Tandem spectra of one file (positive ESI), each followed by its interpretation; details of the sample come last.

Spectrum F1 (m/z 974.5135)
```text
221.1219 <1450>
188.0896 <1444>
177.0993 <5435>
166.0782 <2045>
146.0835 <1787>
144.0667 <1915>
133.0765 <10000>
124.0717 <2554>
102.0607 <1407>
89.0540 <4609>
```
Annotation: Fragments with one fitting formula: 144.0667 C6H10NO3+. No formula scored well. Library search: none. Eluted at 334 s.

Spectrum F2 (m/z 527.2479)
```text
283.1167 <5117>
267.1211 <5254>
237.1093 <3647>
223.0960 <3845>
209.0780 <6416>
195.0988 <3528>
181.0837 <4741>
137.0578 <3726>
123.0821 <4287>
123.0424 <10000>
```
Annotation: No formula scored well. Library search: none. Eluted at 607 s.

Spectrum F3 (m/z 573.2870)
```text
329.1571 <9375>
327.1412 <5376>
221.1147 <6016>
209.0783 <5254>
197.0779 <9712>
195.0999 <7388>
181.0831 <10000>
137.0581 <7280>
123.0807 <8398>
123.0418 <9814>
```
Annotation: Formula candidates: C26H46NaO12+ (100% of fragment height). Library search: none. Eluted at 460 s.

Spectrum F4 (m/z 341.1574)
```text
341.1562 <1949> C15H26NaO7+ (precursor)
209.0785 <10000> C9H14NaO4+
183.0635 <4880> C7H12NaO4+
181.0840 <2156> C8H14NaO3+
149.1328 <2150> C11H17+
123.0797 <2230> C8H11O+
123.0425 <3157> C5H8NaO2+
121.1007 <1709> C9H13+
109.1008 <1715> C8H13+
97.0652 <2109> C6H9O+
```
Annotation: Likely formula C15H26O7 ([M+Na]+, ion C15H26NaO7+). This scan alone may not settle the call. Eluted at 566 s.

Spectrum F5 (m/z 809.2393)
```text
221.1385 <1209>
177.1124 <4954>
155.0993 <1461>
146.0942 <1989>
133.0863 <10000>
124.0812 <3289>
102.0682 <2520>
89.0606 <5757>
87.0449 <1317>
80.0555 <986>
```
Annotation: Fragments with one fitting formula: 89.0606 C4H9O2+, 87.0449 C4H7O2+. Commonly read as 89.0606 (polyethylene glycol unit), though other structures fit. No formula scored well. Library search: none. Eluted at 326 s.

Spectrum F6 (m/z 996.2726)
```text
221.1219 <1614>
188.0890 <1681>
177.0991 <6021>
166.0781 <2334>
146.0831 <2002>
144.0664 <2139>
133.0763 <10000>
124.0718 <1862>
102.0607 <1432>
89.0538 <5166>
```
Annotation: Fragments with one fitting formula: 144.0664 C6H10NO3+, 133.0763 C8H9N2+. No formula scored well. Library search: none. Eluted at 334 s.

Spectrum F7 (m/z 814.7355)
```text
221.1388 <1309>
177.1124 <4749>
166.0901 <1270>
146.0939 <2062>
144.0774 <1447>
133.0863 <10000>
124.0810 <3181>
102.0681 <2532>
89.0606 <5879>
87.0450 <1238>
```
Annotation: Fragments with one fitting formula: 89.0606 C4H9O2+, 87.0450 C4H7O2+. Commonly read as 89.0606 (polyethylene glycol unit), though other structures fit. No formula scored well. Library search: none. Eluted at 327 s.

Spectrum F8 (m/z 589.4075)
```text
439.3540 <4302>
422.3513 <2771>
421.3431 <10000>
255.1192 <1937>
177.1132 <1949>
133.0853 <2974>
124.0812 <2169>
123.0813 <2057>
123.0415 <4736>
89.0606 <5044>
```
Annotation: Tentative composition C35H57O7+. Eluted at 360 s.

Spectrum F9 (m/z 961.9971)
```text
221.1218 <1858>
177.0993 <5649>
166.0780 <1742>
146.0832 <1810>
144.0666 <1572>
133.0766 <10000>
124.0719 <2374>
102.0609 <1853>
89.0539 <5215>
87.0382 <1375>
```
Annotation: Fragments with one fitting formula: 144.0666 C6H10NO3+. No formula scored well. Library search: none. Eluted at 333 s.

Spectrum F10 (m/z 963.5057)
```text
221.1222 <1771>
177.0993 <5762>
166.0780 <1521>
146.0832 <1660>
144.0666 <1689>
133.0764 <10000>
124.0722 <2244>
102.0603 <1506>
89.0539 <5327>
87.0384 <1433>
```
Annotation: Fragments with one fitting formula: 144.0666 C6H10NO3+. No formula scored well. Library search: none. Eluted at 332 s.

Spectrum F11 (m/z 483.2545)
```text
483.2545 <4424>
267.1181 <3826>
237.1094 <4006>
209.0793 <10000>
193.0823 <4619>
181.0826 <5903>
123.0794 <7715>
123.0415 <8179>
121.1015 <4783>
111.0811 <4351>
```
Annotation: Fragments with one fitting formula: 121.1015 C9H13+. No formula scored well. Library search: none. Eluted at 462 s.

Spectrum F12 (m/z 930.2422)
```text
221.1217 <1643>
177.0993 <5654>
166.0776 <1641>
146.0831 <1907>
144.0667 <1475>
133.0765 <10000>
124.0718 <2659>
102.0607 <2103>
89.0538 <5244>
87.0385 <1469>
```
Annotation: Fragments with one fitting formula: 144.0667 C6H10NO3+. No formula scored well. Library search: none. Eluted at 333 s.

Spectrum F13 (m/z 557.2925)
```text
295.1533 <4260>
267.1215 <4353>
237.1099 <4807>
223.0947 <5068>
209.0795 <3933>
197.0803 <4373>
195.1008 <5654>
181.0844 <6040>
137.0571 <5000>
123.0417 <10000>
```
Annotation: Formula candidates: C26H46NaO11+ (100% of fragment height). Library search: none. Eluted at 566 s.

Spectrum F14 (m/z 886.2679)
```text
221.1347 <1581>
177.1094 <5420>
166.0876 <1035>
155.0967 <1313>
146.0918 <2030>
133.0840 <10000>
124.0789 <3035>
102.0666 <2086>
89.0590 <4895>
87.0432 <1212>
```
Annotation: Fragments with one fitting formula: 146.0918 C5H12N3O2+, 89.0590 C4H9O2+, 87.0432 C4H7O2+. Commonly read as 89.0590 (polyethylene glycol unit), though other structures fit. No formula scored well. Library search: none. Eluted at 329 s.

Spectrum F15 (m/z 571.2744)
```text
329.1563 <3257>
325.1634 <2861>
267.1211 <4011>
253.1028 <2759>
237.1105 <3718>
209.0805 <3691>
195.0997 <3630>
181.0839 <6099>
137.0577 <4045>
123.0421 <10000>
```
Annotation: Formula candidates: C26H44NaO12+ (96% of fragment height). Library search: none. Eluted at 500 s.

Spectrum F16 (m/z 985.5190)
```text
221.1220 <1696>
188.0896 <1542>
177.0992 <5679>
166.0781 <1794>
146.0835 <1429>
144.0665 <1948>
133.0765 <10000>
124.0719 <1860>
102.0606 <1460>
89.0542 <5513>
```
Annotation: Fragments with one fitting formula: 144.0665 C6H10NO3+. No formula scored well. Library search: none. Eluted at 334 s.

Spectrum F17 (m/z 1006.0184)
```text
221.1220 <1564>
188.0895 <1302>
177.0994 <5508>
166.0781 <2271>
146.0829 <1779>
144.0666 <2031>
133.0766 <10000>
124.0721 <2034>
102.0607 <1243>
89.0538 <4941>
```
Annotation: Fragments with one fitting formula: 144.0666 C6H10NO3+. No formula scored well. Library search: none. Eluted at 334 s.

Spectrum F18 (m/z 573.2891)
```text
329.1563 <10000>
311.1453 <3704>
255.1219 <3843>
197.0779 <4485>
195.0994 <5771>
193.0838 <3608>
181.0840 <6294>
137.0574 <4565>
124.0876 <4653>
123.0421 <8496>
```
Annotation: Formula candidates: C26H46NaO12+ (95% of fragment height). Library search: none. Eluted at 644 s.

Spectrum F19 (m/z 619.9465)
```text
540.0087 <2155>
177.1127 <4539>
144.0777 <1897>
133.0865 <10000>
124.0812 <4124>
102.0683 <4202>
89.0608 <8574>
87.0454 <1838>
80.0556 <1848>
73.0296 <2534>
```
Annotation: Fragments with one fitting formula: 89.0608 C4H9O2+, 87.0454 C4H7O2+, 73.0296 C3H5O2+. Commonly read as 89.0608 (polyethylene glycol unit), though other structures fit. No formula scored well. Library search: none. Eluted at 339 s.

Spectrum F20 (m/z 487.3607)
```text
487.3608 <10000> C25H52NaO7+ (precursor)
283.1178 <346>
255.1218 <441>
211.0918 <397>
209.0799 <1162>
197.0796 <428>
181.0849 <365>
137.0556 <392>
123.0809 <542> C8H11O+
123.0424 <421>
```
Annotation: Tentative composition C25H52NaO7+. This ion alone may not settle the call. Eluted at 468 s.

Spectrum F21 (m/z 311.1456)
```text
311.1421 <1307>
309.1663 <1619>
309.1281 <1261>
237.1103 <2196> C11H18NaO4+ (loss of C3H6O2)
209.1181 <10000> C12H17O3+
181.0828 <1759> C8H14NaO3+
153.0540 <2111> C8H9O3+
139.0072 <1572>
123.0818 <2720> C8H11O+
111.0443 <1547> C6H7O2+
```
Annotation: Tentative composition C14H24NaO6+. The call may need more than this one scan. Eluted at 353 s.

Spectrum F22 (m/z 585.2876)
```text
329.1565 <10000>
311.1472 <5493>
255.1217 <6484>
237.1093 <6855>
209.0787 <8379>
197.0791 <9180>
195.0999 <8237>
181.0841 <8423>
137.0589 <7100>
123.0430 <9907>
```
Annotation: Formula candidates: C27H46NaO12+ (100% of fragment height). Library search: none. Eluted at 614 s.

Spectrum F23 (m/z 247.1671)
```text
165.1134 <1168> C8H13N4+ (loss of C4H6N2)
148.0864 <2966> C8H10N3+ (loss of C4H9N3)
124.0874 <10000> C6H10N3+
123.0799 <1313> C6H9N3+•
109.0648 <982>
107.0600 <1241> C6H7N2+
93.0736 <504>
91.0558 <889>
79.0562 <591>
```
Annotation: Tentative composition C12H19N6+. Eluted at 521 s.

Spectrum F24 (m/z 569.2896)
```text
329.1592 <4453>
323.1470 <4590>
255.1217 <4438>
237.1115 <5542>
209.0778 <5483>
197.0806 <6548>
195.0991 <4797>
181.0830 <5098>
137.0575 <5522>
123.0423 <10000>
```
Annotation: No formula scored well. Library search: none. Eluted at 609 s.

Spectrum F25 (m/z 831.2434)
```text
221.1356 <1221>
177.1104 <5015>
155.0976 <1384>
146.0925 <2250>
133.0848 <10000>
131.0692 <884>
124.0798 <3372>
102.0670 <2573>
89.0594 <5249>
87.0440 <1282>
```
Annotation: Fragments with one fitting formula: 89.0594 C4H9O2+, 87.0440 C4H7O2+. Commonly read as 89.0594 (polyethylene glycol unit), though other structures fit. No formula scored well. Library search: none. Eluted at 327 s.

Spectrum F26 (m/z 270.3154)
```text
270.3149 <10000> C18H40N+ (precursor)
187.2241 <475>
186.2212 <3909> C12H28N+ (loss of C6H12)
184.2047 <406>
137.0959 <143>
123.0813 <277>
121.1014 <109>
109.1016 <142>
102.1269 <242> C6H16N+
97.0652 <110>
```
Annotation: Tentative composition C18H40N+. This scan alone may not settle the call. Eluted at 401 s.

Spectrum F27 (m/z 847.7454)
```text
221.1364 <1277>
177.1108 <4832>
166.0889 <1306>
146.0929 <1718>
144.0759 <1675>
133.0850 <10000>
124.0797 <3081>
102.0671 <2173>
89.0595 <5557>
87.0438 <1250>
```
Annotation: Fragments with one fitting formula: 89.0595 C4H9O2+, 87.0438 C4H7O2+. Commonly read as 89.0595 (polyethylene glycol unit), though other structures fit. No formula scored well. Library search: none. Eluted at 328 s.

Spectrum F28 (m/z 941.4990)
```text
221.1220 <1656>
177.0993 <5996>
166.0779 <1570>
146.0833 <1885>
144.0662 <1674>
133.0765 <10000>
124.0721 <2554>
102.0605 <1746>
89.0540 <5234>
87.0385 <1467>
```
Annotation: Fragments with one fitting formula: 144.0662 C6H10NO3+. No formula scored well. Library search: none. Eluted at 332 s.

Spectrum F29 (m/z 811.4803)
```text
177.1120 <1359> C8H17O4+
176.0633 <704>
175.0595 <10000> C7H11O5+
166.0886 <792>
157.0488 <1910> C7H9O4+
133.0855 <2339> C6H13O3+
127.0388 <2578> C6H7O3+
123.0422 <745>
89.0604 <1696> C4H9O2+
85.0287 <784> C4H5O2+
```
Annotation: Tentative composition C43H71O14+. The call may need more than this one scan. Eluted at 350 s.

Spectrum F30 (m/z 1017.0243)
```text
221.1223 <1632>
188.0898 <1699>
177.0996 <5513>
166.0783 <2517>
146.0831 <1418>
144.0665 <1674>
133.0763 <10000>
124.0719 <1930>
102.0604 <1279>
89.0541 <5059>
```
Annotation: Fragments with one fitting formula: 144.0665 C6H10NO3+, 133.0763 C8H9N2+. No formula scored well. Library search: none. Eluted at 335 s.

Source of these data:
Species: Homo sapiens
Instrument: maXis
Extract: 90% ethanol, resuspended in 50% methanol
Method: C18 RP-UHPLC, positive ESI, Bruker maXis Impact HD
Material: feces (swab extract)
Data set: feeding study
Keywords: human, fecal, swab wash test
